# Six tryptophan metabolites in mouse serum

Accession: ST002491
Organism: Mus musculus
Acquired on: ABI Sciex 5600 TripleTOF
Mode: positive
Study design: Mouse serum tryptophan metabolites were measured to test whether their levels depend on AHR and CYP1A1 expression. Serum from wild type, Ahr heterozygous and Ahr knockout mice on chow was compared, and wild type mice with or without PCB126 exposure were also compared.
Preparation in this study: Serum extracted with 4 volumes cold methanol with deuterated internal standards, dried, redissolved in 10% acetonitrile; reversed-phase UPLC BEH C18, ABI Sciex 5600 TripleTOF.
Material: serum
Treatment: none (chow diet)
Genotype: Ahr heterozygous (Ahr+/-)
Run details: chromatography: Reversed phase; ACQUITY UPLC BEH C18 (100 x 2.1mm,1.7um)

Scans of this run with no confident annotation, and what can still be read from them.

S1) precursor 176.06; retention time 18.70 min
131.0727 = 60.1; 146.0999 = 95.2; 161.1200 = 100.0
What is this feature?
Reads as inorganic or metal-containing ion. A better scan would help confirm this. (p = 0.78)

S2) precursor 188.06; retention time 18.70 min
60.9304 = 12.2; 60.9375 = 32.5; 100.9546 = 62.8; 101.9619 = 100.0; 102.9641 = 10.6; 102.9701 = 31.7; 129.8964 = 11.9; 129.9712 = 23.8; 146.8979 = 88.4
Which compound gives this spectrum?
Reads as inorganic or metal-containing ion. (p = 0.80)

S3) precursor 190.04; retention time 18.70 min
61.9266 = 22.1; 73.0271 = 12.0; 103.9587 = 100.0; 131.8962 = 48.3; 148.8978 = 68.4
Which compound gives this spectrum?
Reads as inorganic or metal-containing ion. A better scan would help confirm this. (p = 0.78)

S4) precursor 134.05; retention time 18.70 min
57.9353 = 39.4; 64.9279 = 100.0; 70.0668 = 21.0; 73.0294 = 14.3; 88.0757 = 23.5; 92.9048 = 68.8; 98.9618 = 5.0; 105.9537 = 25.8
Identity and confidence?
Reads as inorganic or metal-containing ion. (p = 0.80)

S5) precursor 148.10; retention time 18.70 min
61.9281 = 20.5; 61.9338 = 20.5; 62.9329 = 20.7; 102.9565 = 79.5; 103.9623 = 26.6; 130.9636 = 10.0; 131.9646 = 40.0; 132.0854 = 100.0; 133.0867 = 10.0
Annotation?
Reads as inorganic or metal-containing ion. A better scan would help confirm this. (p = 0.78)

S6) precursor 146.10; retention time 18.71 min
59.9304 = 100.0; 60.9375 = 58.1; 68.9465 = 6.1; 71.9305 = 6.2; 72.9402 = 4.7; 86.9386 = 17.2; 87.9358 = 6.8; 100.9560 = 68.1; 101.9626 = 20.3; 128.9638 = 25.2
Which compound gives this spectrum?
Reads as inorganic or metal-containing ion. (p = 0.80)

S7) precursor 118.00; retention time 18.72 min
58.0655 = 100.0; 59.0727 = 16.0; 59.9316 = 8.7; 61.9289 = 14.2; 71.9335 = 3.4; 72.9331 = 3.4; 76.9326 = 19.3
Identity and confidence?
Reads as inorganic or metal-containing ion. A better scan would help confirm this. (p = 0.78)

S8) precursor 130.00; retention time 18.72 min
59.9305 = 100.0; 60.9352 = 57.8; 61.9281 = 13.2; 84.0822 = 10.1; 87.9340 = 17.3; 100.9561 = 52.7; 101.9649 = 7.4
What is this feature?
Reads as inorganic or metal-containing ion. (p = 0.80)

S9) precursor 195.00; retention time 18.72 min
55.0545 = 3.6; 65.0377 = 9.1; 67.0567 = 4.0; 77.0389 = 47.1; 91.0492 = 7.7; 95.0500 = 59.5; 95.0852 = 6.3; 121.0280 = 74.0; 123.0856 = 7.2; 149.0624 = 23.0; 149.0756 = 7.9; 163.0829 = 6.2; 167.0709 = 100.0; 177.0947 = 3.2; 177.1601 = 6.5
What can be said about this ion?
By mass alone: 121.0280 C7H5O2+. Formula: undetermined. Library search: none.

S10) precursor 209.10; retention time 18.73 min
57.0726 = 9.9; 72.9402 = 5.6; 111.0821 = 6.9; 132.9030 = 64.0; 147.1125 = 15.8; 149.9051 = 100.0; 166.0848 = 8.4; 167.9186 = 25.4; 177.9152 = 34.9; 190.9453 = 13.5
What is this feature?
Reads as inorganic or metal-containing ion. (p = 0.80)

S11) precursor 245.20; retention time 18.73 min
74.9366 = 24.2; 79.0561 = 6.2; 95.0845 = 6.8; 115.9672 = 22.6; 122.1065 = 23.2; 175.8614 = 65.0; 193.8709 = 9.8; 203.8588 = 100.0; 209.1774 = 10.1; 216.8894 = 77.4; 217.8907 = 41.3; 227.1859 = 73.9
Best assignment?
Reads as inorganic or metal-containing ion. (p = 0.80)

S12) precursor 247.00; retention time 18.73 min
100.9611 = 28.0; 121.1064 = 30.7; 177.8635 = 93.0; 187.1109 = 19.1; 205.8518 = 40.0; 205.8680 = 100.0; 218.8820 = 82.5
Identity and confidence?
Reads as inorganic or metal-containing ion. A better scan would help confirm this. (p = 0.78)

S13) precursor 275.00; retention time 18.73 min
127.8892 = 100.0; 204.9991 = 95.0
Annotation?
Reads as inorganic or metal-containing ion. A better scan would help confirm this. (p = 0.78)

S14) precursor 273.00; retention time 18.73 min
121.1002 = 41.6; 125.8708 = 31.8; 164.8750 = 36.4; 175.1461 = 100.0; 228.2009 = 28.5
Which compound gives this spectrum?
Reads as inorganic or metal-containing ion. A better scan would help confirm this. (p = 0.78)

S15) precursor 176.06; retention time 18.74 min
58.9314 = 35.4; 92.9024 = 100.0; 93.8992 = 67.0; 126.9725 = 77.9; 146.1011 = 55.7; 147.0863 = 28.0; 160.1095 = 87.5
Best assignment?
Reads as inorganic or metal-containing ion. A better scan would help confirm this. (p = 0.78)

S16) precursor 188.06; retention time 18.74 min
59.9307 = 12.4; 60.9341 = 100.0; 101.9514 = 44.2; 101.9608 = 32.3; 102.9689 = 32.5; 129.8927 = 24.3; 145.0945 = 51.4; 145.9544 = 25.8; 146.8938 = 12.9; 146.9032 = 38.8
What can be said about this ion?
Reads as inorganic or metal-containing ion. A better scan would help confirm this. (p = 0.78)
